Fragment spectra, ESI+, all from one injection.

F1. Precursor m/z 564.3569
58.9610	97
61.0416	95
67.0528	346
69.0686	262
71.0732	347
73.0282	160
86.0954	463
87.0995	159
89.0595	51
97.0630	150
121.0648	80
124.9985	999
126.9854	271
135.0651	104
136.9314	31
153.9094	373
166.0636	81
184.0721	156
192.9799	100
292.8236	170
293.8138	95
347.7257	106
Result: Best ion formula, uncertain: C24H54NO13+. This scan alone may not settle the call. Much of the strong signal is not assigned to this ion. tR 15.0 min.

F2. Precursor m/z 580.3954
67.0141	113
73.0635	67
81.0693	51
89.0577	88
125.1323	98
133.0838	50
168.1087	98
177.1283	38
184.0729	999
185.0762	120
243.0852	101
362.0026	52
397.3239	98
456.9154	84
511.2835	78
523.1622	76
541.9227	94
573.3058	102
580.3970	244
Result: A weak lead: PC 21:0, C29H58NO8P, [M+H]+. tR 15.0 min.
Peak assignments: 580.3970: precursor; 184.0729: C5H15NO4P+; 125.1323: C9H17+; 81.0693: C6H9+

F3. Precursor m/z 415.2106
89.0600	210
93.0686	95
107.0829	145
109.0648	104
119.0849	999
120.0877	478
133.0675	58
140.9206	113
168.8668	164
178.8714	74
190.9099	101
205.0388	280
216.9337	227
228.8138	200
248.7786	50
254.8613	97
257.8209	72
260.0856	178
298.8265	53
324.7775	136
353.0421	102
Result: Best ion formula, uncertain: C24H31O6+. Much of the strong signal is not assigned to this ion. tR 15.0 min.

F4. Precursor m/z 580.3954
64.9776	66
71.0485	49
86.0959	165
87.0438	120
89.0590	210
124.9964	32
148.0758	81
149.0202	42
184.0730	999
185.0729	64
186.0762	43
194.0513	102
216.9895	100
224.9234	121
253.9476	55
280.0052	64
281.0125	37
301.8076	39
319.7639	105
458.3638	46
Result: Likely the lipid PC 21:0 (C29H58NO8P, [M+H]+). tR 15.0 min.
Peak assignments: 216.9895: C7H6O6P+; 184.0730: C5H15NO4P+; 148.0758: C9H10NO+; 87.0438: C4H7O2+; 86.0959: C5H12N+; 71.0485: C4H7O+

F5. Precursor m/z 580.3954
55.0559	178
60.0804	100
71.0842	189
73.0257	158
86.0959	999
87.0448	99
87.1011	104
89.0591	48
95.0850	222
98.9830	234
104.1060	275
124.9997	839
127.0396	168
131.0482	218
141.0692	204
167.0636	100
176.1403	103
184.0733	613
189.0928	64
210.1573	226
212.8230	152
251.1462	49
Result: Best ion formula, uncertain: C29H59NO8P+. Class: Glycerophospholipids. tR 15.0 min.
Peak assignments: 184.0733: C5H15NO4P+; 141.0692: C11H9+; 131.0482: C9H7O+; 127.0396: C6H7O3+; 124.9997: C2H6O4P+; 104.1060: C5H14NO+; 95.0850: C7H11+; 87.0448: C4H7O2+; 86.0959: C5H12N+; 60.0804: C3H10N+

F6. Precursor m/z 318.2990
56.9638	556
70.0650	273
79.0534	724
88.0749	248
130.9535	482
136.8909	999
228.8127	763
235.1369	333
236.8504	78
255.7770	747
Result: The ion is C18H40NO3+. This scan alone may not settle the call. Much of the strong signal is not assigned to this ion. tR 15.0 min.

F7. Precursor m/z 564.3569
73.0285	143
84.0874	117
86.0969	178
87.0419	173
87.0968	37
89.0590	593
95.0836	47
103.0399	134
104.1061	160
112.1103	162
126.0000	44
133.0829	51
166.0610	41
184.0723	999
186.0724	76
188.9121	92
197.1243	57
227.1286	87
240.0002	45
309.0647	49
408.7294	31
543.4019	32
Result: By mass alone: 104.1061 C5H14NO+, 89.0590 C4H9O2+, 86.0969 C5H12N+, 73.0285 C3H5O2+. No confident formula. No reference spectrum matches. tR 15.0 min.

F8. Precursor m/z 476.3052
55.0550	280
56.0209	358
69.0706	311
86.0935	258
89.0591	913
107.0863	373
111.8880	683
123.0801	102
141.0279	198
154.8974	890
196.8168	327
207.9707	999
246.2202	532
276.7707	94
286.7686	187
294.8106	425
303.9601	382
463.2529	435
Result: Best ion formula, uncertain: C20H46NO11+. This scan alone may not settle the call. Much of the strong signal is not assigned to this ion. tR 15.1 min.

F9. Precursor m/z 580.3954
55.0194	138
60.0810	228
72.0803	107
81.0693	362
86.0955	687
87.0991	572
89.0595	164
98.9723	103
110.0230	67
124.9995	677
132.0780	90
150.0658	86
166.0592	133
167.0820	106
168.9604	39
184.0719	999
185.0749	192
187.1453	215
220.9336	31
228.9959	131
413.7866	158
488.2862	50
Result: Likely the lipid PC 21:0 (C29H58NO8P, [M+H]+). tR 15.0 min.
Peak assignments: 184.0719: C9H12O4+•; 124.9995: C2H6O4P+; 110.0230: C5H4NO2+; 86.0955: C5H12N+; 81.0693: C6H9+; 72.0803: C4H10N+; 60.0810: C3H10N+

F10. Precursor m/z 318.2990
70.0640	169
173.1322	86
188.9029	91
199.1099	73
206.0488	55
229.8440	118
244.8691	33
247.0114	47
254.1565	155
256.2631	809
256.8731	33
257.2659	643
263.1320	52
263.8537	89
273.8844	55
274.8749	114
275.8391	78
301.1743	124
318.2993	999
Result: The ion is C18H40NO3+. This scan alone may not settle the call. tR 15.0 min.

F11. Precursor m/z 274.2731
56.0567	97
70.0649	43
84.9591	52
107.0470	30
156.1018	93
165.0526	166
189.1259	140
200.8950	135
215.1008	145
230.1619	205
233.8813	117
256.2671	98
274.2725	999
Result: Best ion formula, uncertain: C16H36NO2+. This scan alone may not settle the call. tR 15.0 min.

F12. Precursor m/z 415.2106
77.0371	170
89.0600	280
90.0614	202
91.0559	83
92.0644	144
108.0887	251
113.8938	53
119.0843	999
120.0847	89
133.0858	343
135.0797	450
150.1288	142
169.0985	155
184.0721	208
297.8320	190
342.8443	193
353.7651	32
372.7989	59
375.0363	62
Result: Best ion formula, uncertain: C24H31O6+. tR 15.0 min.

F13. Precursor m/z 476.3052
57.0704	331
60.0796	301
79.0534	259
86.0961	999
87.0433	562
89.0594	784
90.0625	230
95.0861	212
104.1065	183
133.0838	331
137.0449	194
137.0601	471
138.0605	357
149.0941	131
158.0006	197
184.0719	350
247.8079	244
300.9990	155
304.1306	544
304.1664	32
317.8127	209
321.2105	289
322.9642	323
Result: By mass alone: 104.1065 C5H14NO+, 95.0861 C7H11+, 89.0594 C4H9O2+, 87.0433 C4H7O2+, 86.0961 C5H12N+, 79.0534 C6H7+, 57.0704 C4H9+. No confident formula. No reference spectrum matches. tR 15.1 min.

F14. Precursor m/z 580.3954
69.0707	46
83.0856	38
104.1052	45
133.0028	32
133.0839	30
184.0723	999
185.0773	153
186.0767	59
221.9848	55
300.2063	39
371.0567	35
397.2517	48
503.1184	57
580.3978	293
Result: Likely the lipid PC 21:0 (C29H58NO8P, [M+H]+). This scan alone may not settle the call. tR 15.0 min.
Peak assignments: 580.3978: precursor; 184.0723: C5H15NO4P+; 69.0707: C5H9+

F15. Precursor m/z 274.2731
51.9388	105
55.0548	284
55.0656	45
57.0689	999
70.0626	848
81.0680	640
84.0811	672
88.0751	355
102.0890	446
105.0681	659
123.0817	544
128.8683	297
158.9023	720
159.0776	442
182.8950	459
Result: C16H36NO2+; most likely C16H35NO2 as [M+H]+. No structure assigned. Much of the strong signal is not assigned to this ion. tR 15.0 min.

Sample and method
Organism: Tunicata
Mass spectrometer: 6545 Q-TOF LC/MS
Preparation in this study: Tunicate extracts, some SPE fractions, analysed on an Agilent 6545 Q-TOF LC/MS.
Material: tunicate
Method: Agilent 6545 Q-TOF LC/MS
Project: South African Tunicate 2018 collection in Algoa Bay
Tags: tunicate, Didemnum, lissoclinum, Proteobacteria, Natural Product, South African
